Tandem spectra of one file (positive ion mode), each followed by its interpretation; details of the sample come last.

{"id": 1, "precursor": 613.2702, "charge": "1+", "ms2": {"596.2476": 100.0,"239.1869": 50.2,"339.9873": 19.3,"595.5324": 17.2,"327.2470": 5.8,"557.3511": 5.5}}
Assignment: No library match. Candidate ion formulas, none certain: C33H39F2N2O7+ (76% of fragment height); C30H40F3N2O8+ (73% of fragment height). RT = 1943 s

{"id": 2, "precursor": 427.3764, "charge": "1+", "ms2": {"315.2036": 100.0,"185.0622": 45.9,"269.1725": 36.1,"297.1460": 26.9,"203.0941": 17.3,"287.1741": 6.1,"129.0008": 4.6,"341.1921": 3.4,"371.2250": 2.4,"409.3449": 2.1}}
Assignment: Ion formula C26H51O4+; adduct and structure open. A better scan would help confirm this. Much of the strong signal is not assigned to this ion. RT = 1974 s

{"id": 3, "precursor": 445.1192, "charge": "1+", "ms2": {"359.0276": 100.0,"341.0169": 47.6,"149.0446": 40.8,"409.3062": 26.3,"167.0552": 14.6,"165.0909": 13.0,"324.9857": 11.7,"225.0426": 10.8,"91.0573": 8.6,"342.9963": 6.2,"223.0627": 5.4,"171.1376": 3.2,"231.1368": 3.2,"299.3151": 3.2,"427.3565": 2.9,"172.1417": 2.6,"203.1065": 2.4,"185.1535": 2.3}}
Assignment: Reads as siloxane background ion. RT = 2160 s

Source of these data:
Sample origin: Homo sapiens
MS platform: LTQ Orbitrap Velos
Preparation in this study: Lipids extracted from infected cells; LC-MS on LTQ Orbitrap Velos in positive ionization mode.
Strain: 2B4
Dose: MOI 5
Material: cells
Time: 12 h post-infection
Method: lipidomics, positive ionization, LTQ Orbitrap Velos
Treatment: icSARS-CoV infection
Data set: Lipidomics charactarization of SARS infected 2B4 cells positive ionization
